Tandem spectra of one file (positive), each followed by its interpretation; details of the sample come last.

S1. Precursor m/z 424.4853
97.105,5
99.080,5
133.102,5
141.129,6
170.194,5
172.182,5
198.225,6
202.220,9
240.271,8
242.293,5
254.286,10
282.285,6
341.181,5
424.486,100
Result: Best ion formula, uncertain: C29H62N+. A better scan would help confirm this. Elutes at 595 s.

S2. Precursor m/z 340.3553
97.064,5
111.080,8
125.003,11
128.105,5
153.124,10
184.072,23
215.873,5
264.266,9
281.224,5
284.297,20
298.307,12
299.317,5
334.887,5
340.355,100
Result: Mass differences fit C3H6 to 298.307. Formula: undetermined. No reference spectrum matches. Elutes at 553 s.

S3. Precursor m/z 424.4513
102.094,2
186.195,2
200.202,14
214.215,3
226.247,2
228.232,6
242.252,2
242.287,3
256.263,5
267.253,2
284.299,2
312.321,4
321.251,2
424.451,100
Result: Likely formula C28H57NO ([M+H]+, ion C28H58NO+). Elutes at 648 s.

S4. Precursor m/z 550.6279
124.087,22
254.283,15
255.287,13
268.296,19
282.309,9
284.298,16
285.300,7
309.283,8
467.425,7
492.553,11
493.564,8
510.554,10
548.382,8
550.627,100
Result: Best ion formula, uncertain: C38H80N+. Elutes at 601 s.

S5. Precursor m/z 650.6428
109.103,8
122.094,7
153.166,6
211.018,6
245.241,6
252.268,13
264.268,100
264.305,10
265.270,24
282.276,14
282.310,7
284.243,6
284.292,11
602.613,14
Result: Likely formula C42H83NO3 ([M+H]+, ion C42H84NO3+). Estimated probability 0.75. Elutes at 630 s.
Assigned peaks: m/z 264.268 C18H34N+; m/z 252.268 C17H34N+

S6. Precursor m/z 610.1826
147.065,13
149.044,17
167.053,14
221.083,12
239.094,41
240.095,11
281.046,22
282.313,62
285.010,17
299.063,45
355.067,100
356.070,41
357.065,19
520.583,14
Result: Reads as siloxane background ion. Estimated probability 0.95. Elutes at 652 s.

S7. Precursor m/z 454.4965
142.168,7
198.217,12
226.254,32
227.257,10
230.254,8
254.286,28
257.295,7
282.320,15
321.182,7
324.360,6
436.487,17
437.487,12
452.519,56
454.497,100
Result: The ion is C30H64NO+. A better scan would help confirm this. Elutes at 638 s.

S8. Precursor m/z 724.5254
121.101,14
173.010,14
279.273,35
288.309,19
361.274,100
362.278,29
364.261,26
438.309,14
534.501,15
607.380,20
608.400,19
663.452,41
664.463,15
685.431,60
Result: Best ion formula, uncertain: C41H75NO7P+. Much of the strong signal is not assigned to this ion. Elutes at 667 s.

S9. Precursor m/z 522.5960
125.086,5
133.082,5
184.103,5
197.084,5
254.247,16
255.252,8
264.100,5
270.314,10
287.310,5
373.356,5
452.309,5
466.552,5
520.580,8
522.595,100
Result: Best ion formula, uncertain: C36H76N+. Elutes at 534 s.

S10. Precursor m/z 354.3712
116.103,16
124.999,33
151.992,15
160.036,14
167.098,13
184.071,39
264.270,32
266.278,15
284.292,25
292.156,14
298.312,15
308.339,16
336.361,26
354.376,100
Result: Mass differences fit H2O to 336.361. Formula: undetermined. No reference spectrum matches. Elutes at 619 s.

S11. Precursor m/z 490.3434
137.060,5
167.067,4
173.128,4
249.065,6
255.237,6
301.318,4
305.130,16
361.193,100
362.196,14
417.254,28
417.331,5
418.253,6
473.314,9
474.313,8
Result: The ion is C31H44N3O2+. A better scan would help confirm this. Estimated probability 0.93. Elutes at 540 s.
Assigned peaks: m/z 474.313 C30H40N3O2+ (CH4 lost); m/z 473.314 C31H41N2O2+ (NH3 lost); m/z 417.254 C27H33N2O2+ (C4H11N lost); m/z 361.193 C23H25N2O2+; m/z 305.130 C19H17N2O2+; m/z 249.065 C15H9N2O2+; m/z 173.128 C8H17N2O2+; m/z 137.060 C8H9O2+

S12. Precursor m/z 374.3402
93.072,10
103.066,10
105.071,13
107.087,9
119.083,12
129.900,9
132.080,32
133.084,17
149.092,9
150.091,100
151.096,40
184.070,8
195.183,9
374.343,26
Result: By mass alone: 132.080 C9H10N+, 105.071 C8H9+. Formula: undetermined. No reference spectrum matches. Elutes at 558 s.

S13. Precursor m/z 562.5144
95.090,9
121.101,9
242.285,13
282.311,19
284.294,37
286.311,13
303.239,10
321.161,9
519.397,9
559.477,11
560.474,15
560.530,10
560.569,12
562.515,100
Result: By mass alone: 121.101 C9H13+. Formula: undetermined. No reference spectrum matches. Elutes at 686 s.

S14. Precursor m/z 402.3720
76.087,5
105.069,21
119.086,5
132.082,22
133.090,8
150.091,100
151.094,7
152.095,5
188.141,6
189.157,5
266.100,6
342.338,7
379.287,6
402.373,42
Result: Best ion formula, uncertain: C27H48NO+. Estimated probability 0.73. Elutes at 587 s.
Assigned peaks: m/z 402.373 C27H48NO+ (precursor); m/z 150.091 C9H12NO+; m/z 119.086 C9H11+; m/z 105.069 C8H9+

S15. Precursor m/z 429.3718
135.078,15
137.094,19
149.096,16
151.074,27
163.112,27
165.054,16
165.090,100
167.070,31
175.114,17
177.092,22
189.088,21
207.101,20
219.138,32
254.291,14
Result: Best ion formula, uncertain: C29H49O2+. Much of the strong signal is not assigned to this ion. Elutes at 600 s.

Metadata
Study organism: Pseudomonas aeruginosa group
MS platform: maXis
Health: cystic fibrosis
Material: sputum (uncultured)
Project: WinCF pH Experiments
